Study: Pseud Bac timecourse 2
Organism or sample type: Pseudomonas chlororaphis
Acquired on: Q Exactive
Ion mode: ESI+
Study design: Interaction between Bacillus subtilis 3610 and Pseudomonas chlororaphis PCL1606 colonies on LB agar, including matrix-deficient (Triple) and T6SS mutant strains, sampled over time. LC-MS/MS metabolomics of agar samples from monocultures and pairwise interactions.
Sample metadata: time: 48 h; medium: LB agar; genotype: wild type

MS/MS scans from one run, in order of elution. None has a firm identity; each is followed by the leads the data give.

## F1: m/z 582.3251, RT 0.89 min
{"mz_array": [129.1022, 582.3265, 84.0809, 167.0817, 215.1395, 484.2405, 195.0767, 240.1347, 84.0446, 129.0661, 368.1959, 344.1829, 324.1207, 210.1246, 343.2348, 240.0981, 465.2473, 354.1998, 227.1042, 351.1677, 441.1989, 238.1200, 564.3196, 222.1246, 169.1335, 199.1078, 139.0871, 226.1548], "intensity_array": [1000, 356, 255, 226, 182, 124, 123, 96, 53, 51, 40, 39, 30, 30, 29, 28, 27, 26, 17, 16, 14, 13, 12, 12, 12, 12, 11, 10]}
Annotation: C26H44N7O8+; most likely C26H43N7O8 as [M+H]+. No structure assigned. Class: Polypeptides.
Peaks: m/z 84.0446 C4H6NO+; m/z 84.0809 C5H10N+; m/z 129.0661 C5H9N2O2+; m/z 129.1022 C6H13N2O+; m/z 167.0817 C8H11N2O2+; m/z 195.0767 C9H11N2O3+; m/z 215.1395 C10H19N2O3+; m/z 240.1347 C11H18N3O3+; m/z 484.2405 C21H34N5O8+ (C5H10N2 lost); m/z 582.3265 C26H44N7O8+ precursor
Ranked candidates for C26H43N7O8 [M+H]+: 19% CC(C)C(NC(=O)C1CCCN1C(=O)C(CCCCN)NC(=O)C(CCC(N)=O)NC(=O)C1CCC(=O)N1)C(=O)O (in silico); 81% not listed

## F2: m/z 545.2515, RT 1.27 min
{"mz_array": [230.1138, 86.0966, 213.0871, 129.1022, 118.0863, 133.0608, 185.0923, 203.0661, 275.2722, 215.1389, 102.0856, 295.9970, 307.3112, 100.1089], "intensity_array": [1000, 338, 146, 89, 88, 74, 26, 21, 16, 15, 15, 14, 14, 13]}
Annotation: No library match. Formula: undetermined. Low-mass fragments fit 129.1022 C6H13N2O+, 118.0863 C5H12NO2+, 86.0966 C5H12N+.

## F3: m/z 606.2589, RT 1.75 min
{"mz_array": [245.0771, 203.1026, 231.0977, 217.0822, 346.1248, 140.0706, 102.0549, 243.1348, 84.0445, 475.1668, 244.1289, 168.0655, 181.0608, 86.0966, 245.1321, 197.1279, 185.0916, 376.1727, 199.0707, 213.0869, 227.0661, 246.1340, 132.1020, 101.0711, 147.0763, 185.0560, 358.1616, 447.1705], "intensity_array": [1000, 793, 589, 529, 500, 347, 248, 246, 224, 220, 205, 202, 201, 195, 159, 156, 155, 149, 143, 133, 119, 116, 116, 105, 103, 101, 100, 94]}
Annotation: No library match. Formula: undetermined. Low-mass fragments fit 168.0655 C8H10NO3+, 147.0763 C5H11N2O3+, 140.0706 C7H10NO2+, 132.1020 C6H14NO2+, 102.0549 C4H8NO2+, 101.0711 C4H9N2O+, 86.0966 C5H12N+, 84.0445 C4H6NO+.

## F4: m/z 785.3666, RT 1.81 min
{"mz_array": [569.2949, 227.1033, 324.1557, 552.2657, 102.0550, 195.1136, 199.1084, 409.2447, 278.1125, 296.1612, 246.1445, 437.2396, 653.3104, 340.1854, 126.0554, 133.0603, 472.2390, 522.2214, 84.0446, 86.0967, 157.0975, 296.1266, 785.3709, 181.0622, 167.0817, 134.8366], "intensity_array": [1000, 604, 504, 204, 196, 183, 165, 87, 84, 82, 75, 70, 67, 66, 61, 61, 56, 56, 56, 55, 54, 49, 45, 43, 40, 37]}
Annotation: C33H53N8O14+; most likely C33H52N8O14 as [M+H]+. No structure assigned.
Peaks: m/z 84.0446 C4H6NO+; m/z 86.0967 C5H12N+; m/z 102.0550 C4H8NO2+; m/z 126.0554 C6H8NO2+; m/z 133.0603 C4H9N2O3+; m/z 157.0975 C7H13N2O2+; m/z 195.1136 C10H15N2O2+; m/z 199.1084 C9H15N2O3+; m/z 246.1445 C10H20N3O4+; m/z 653.3104 C24H45N8O13+; m/z 785.3709 C33H53N8O14+ precursor

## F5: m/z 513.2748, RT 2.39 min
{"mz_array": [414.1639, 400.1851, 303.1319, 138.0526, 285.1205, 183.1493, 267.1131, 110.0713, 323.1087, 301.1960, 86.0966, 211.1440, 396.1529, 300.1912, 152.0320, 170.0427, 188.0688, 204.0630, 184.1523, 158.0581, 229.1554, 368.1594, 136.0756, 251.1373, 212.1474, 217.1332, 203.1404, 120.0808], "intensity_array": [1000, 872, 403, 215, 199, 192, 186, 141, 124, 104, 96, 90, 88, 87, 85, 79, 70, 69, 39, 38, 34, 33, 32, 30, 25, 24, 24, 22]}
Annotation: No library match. Formula: undetermined. Low-mass fragments fit 110.0713 C5H8N3+, 86.0966 C5H12N+.

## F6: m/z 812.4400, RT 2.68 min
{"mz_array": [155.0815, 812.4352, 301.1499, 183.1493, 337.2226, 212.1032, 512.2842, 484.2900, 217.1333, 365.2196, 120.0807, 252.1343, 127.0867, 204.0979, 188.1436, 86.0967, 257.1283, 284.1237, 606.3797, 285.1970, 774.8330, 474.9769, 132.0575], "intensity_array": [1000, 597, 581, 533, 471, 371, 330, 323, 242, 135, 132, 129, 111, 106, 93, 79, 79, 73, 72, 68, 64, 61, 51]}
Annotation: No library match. Formula: undetermined. Low-mass fragments fit 155.0815 C7H11N2O2+, 127.0867 C6H11N2O+, 120.0807 C8H10N+, 86.0967 C5H12N+.

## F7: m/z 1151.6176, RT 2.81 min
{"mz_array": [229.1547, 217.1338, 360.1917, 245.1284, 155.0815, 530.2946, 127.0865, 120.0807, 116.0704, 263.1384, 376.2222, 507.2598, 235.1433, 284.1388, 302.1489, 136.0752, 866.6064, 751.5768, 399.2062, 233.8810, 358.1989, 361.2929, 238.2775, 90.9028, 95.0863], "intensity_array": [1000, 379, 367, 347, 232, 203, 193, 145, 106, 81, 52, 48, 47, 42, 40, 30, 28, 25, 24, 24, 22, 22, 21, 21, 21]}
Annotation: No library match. Formula: undetermined. Low-mass fragments fit 155.0815 C7H11N2O2+, 127.0865 C6H11N2O+, 120.0807 C8H10N+, 116.0704 C5H10NO2+.

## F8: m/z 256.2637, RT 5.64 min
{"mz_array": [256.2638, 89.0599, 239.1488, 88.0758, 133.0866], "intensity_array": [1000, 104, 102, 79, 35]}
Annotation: Ion formula probably C16H34NO+. May be an in-source fragment.
